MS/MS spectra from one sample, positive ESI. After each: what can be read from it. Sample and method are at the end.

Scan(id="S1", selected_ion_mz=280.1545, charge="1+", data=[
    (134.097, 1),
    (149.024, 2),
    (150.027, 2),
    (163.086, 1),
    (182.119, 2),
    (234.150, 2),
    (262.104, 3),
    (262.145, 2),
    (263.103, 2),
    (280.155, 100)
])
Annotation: Best ion formula, uncertain: C15H22NO4+. RT 1.6 min.
Fragment ions: 134.097 C9H12N+; 149.024 C8H5O3+; 182.119 C10H16NO2+ loss of C5H6O2; 234.150 C14H20NO2+ loss of CH2O2; 280.155 precursor

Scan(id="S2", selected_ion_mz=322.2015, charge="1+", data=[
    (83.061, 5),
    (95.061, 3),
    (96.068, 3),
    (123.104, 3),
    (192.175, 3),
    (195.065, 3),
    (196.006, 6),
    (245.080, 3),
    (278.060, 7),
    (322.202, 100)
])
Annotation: Best ion formula, uncertain: C18H28NO4+. This scan alone may not settle the call. RT 1.6 min.

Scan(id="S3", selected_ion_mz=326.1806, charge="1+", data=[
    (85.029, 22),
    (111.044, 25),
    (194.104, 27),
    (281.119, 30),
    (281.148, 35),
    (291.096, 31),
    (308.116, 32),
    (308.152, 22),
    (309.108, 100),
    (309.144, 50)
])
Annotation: Fragments with one fitting formula: 111.044 C6H7O2+, 85.029 C4H5O2+. RT 1.7 min.

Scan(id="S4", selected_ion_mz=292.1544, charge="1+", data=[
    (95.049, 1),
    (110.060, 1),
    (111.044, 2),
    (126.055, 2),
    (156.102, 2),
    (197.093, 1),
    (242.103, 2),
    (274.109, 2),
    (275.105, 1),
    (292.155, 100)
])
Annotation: Ion C16H22NO4+, likely [M+H]+ of C16H21NO4; structure open. RT 1.1 min.
Fragment ions: 95.049 C6H7O+; 110.060 C6H8NO+; 111.044 C6H7O2+; 126.055 C6H8NO2+; 156.102 C8H14NO2+; 292.155 precursor

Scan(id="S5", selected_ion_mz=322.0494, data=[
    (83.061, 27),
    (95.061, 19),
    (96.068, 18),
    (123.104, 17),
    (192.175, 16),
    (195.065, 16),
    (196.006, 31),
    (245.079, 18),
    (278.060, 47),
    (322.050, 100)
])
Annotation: Neutral losses: CO2 to 278.060. Candidate ion formulas, none certain: C13H12N3O5S+ (70% of fragment height). Top candidate: [M+H]+ of C13H11N3O5S. If C13H12N3O5S+: assigned ions: 278.060 C12H12N3O3S+, 196.006 C8H6NO3S+, 195.065 C10H11O4+, 95.061 C5H7N2+, 83.061 C4H7N2+. RT 1.6 min.

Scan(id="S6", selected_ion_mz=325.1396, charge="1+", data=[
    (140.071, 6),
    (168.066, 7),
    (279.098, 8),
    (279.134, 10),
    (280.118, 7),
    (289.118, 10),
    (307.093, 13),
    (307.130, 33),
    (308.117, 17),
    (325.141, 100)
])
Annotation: Ion C15H21N2O6+, likely [M+H]+ of C15H20N2O6; structure open. RT 1.5 min.
Fragment ions: 140.071 C7H10NO2+; 168.066 C8H10NO3+; 279.098 C13H15N2O5+ loss of C2H6O; 279.134 C14H19N2O4+ loss of CH2O2; 280.118 C14H18NO5+ loss of CH3NO; 289.118 C15H17N2O4+ loss of 2 H2O; 307.130 C15H19N2O5+ loss of H2O; 325.141 precursor

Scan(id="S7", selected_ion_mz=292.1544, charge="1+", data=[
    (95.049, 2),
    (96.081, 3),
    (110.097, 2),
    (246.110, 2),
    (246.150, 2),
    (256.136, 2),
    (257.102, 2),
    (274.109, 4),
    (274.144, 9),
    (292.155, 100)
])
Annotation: Ion C16H22NO4+, likely [M+H]+ of C16H21NO4; structure open. RT 2.1 min.
Fragment ions: 95.049 C6H7O+; 96.081 C6H10N+; 110.097 C7H12N+; 246.150 C15H20NO2+ loss of CH2O2; 274.144 C16H20NO3+ loss of H2O; 292.155 precursor

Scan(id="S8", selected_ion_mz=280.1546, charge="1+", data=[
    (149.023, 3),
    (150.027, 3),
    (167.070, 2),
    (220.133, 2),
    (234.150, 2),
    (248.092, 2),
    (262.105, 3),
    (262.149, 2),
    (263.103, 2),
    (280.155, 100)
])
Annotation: Best ion formula, uncertain: C15H22NO4+. RT 1.2 min.
Fragment ions: 149.023 C8H5O3+; 167.070 C9H11O3+; 220.133 C13H18NO2+ loss of C2H4O2; 234.150 C14H20NO2+ loss of CH2O2; 280.155 precursor

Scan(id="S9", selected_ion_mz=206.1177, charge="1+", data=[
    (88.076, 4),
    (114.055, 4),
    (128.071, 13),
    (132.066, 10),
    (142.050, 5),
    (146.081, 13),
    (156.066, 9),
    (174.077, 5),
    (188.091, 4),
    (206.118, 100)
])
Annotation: Best ion formula, uncertain: C12H16NO2+. RT 1.3 min.

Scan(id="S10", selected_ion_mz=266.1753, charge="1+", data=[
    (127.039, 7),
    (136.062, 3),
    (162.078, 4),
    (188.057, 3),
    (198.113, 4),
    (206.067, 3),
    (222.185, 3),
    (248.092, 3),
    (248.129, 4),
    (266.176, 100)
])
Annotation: Composition C15H24NO3+; not identified further. This scan alone may not settle the call. RT 2.1 min.

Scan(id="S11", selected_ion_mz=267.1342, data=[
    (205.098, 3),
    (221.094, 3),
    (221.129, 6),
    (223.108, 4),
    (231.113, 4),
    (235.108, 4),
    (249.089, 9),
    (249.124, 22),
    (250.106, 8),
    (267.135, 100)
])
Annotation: Ion C13H19N2O4+, likely [M+H]+ of C13H18N2O4; structure open. RT 1.6 min.
Fragment ions: 205.098 C11H13N2O2+ loss of C2H6O2; 221.129 C12H17N2O2+ loss of CH2O2; 223.108 C11H15N2O3+ loss of C2H4O; 231.113 C13H15N2O2+ loss of 2 H2O; 235.108 C12H15N2O3+ loss of CH4O; 249.124 C13H17N2O3+ loss of H2O; 267.135 precursor

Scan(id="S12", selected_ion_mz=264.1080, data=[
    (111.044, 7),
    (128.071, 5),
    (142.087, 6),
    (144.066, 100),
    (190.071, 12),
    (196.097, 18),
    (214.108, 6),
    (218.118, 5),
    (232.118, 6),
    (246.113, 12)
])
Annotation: Ion C10H18NO7+, likely [M+H]+ of C10H17NO7; structure open. RT 1.3 min.
Fragment ions: 111.044 C6H7O2+; 128.071 C6H10NO2+; 142.087 C7H12NO2+; 144.066 C6H10NO3+; 190.071 C7H12NO5+ loss of C3H6O2

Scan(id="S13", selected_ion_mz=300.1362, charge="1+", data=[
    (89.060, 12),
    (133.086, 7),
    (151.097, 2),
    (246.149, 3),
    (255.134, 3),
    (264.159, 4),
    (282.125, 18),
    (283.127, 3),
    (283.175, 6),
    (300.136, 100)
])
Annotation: Neutral losses: H2O to 282.125. Fragments with one fitting formula: 133.086 C6H13O3+, 89.060 C4H9O2+. Possible markers: 133.086 (polyethylene glycol unit), 89.060 (polyethylene glycol unit). Candidate ion formulas, none certain: C14H23NO4P+ (59% of fragment height). Top candidate: [M+H]+ of C14H22NO4P. RT 1.3 min.

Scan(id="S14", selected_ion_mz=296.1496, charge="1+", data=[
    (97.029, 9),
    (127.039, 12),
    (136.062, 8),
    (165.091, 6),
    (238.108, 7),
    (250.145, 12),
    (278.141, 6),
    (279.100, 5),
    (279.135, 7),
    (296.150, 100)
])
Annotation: Ion C15H22NO5+, likely [M+H]+ of C15H21NO5; structure open. RT 1.8 min.
Fragment ions: 97.029 C5H5O2+; 127.039 C6H7O3+; 165.091 C10H13O2+; 238.108 C12H16NO4+ loss of C3H6O; 250.145 C14H20NO3+ loss of CH2O2; 296.150 precursor

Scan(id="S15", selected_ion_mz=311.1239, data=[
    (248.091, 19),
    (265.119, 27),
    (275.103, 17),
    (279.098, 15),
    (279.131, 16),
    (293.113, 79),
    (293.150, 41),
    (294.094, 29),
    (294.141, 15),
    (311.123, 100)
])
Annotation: Ion C14H19N2O6+, likely [M+H]+ of C14H18N2O6; structure open. RT 2.1 min.
Fragment ions: 265.119 C13H17N2O4+ loss of CH2O2; 275.103 C14H15N2O4+ loss of 2 H2O; 279.098 C13H15N2O5+ loss of CH4O; 293.113 C14H17N2O5+ loss of H2O; 311.123 precursor

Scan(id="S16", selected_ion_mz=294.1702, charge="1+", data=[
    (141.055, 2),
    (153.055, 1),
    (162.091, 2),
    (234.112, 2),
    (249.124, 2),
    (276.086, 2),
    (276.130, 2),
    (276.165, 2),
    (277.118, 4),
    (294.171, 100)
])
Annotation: Best ion formula, uncertain: C16H24NO4+. RT 1.6 min.
Fragment ions: 141.055 C7H9O3+; 153.055 C8H9O3+; 162.091 C10H12NO+; 234.112 C13H16NO3+ loss of C3H8O; 294.171 precursor

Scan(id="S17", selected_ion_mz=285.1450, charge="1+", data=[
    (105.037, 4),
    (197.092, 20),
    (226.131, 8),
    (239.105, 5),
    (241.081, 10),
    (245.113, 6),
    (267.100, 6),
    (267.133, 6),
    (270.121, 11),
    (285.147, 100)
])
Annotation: Ion C13H21N2O5+, likely [M+H]+ of C13H20N2O5; structure open. Class: Carboxylic acids and derivatives. RT 1.4 min.
Fragment ions: 197.092 C9H13N2O3+ loss of C4H8O2; 226.131 C11H18N2O3+•; 241.081 C10H13N2O5+ loss of C3H8; 245.113 C10H17N2O5+ loss of C3H4; 270.121 C12H18N2O5+•; 285.147 precursor
Structure candidates for C13H20N2O5 [M+H]+, most likely first: Palythene, CC=CNC1=C(OC)C(=NCC(=O)O)CC(O)(CO)C1 0.46; not listed 0.54

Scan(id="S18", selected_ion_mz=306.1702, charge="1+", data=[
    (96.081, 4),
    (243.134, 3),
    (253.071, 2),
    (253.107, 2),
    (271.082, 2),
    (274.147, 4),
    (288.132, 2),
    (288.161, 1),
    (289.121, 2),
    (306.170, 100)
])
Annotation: Best ion formula, uncertain: C17H24NO4+. RT 1.7 min.
Fragment ions: 96.081 C6H10N+; 306.170 precursor

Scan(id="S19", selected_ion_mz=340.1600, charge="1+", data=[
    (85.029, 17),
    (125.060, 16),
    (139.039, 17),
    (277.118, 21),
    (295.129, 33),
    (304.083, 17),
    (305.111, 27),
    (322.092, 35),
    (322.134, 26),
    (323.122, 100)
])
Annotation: Best ion formula, uncertain: C13H26NO9+. Another ion of the same compound would help confirm this. RT 1.5 min.

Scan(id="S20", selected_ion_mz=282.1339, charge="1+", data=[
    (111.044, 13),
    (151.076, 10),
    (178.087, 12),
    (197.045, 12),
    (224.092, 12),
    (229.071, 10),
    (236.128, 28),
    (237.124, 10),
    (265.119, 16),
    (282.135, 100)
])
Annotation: Ion C14H20NO5+, likely [M+H]+ of C14H19NO5; structure open. RT 2.0 min.
Fragment ions: 111.044 C6H7O2+; 151.076 C9H11O2+; 178.087 C10H12NO2+; 197.045 C9H9O5+ loss of C5H11N; 224.092 C11H14NO4+ loss of C3H6O; 236.128 C13H18NO3+ loss of CH2O2; 282.135 precursor
Structure candidates for C14H19NO5 [M+H]+, most likely first: CC(=O)CC(C)NC(Cc1ccc(O)c(O)c1)C(=O)O 0.10; not listed 0.90

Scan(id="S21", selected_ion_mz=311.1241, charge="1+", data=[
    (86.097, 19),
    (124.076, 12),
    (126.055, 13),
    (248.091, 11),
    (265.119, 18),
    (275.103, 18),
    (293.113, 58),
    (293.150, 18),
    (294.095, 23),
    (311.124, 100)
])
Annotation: Ion C14H19N2O6+, likely [M+H]+ of C14H18N2O6; structure open. RT 1.6 min.
Fragment ions: 86.097 C5H12N+; 124.076 C7H10NO+; 126.055 C6H8NO2+; 265.119 C13H17N2O4+ loss of CH2O2; 275.103 C14H15N2O4+ loss of 2 H2O; 293.113 C14H17N2O5+ loss of H2O; 311.124 precursor

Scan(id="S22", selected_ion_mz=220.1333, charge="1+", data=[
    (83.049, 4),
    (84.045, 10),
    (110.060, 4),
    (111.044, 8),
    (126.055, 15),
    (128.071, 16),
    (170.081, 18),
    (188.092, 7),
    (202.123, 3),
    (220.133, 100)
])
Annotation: Ion C13H18NO2+, likely [M+H]+ of C13H17NO2; structure open. RT 1.3 min.
Fragment ions: 83.049 C5H7O+; 84.045 C4H6NO+; 110.060 C6H8NO+; 111.044 C6H7O2+; 126.055 C6H8NO2+ loss of C7H10; 128.071 C6H10NO2+ loss of C7H8; 202.123 C13H16NO+ loss of H2O; 220.133 precursor

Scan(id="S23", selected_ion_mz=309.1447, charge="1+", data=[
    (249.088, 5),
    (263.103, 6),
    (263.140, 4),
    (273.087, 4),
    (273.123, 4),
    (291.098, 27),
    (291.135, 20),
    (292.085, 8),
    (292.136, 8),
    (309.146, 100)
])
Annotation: Composition C15H21N2O5+; not identified further. RT 1.6 min.
Fragment ions: 249.088 C12H13N2O4+ loss of C3H8O; 263.103 C13H15N2O4+ loss of C2H6O; 263.140 C14H19N2O3+ loss of CH2O2; 273.123 C15H17N2O3+ loss of 2 H2O; 291.135 C15H19N2O4+ loss of H2O; 309.146 precursor

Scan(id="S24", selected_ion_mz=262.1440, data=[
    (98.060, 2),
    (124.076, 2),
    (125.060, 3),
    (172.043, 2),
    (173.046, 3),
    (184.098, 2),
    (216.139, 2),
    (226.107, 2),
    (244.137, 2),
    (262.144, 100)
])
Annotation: Best ion formula, uncertain: C15H20NO3+. RT 1.4 min.
Fragment ions: 98.060 C5H8NO+; 124.076 C7H10NO+; 125.060 C7H9O2+; 184.098 C9H14NO3+ loss of C6H6; 216.139 C14H18NO+ loss of CH2O2; 262.144 precursor

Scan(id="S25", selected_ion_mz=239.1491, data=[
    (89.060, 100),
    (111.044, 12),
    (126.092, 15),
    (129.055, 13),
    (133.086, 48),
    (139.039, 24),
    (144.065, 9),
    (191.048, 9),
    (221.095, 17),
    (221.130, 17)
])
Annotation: Fragments with one fitting formula: 133.086 C6H13O3+, 126.092 C7H12NO+, 89.060 C4H9O2+. Possible markers: 133.086 (polyethylene glycol unit), 89.060 (polyethylene glycol unit). RT 1.7 min.

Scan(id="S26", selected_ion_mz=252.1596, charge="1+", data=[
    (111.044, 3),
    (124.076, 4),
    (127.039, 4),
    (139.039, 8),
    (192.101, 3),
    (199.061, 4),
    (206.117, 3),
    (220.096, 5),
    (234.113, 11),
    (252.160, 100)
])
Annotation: Best ion formula, uncertain: C14H22NO3+. This scan alone may not settle the call. RT 1.2 min.

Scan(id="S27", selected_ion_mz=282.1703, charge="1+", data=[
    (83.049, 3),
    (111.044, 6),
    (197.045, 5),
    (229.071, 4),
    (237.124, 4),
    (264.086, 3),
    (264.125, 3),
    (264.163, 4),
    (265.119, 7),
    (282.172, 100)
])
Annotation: Composition C15H24NO4+; not identified further. This scan alone may not settle the call. RT 2.0 min.

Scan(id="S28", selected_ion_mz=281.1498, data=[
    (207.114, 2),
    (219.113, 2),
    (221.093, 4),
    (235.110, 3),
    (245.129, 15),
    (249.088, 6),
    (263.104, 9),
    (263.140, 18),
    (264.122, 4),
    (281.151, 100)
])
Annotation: Composition C14H21N2O4+; not identified further. This scan alone may not settle the call. RT 2.0 min.

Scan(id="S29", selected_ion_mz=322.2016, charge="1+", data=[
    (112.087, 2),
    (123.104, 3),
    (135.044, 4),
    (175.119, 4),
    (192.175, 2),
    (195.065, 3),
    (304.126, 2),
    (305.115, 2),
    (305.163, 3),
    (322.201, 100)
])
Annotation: Best ion formula, uncertain: C18H28NO4+. This scan alone may not settle the call. RT 1.2 min.
Fragment ions: 135.044 C8H7O2+; 192.175 C13H22N+; 195.065 C10H11O4+; 322.201 precursor

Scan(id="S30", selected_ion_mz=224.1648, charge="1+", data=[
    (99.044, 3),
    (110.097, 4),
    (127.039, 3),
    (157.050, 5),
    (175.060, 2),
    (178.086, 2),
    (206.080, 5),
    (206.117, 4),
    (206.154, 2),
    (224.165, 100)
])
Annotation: Best ion formula, uncertain: C13H22NO2+. Another ion of the same compound would help confirm this. RT 1.8 min.

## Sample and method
Source given for the study: Ocean Environmental Samples
Acquired on: Q Exactive
Method: Q Exactive
Data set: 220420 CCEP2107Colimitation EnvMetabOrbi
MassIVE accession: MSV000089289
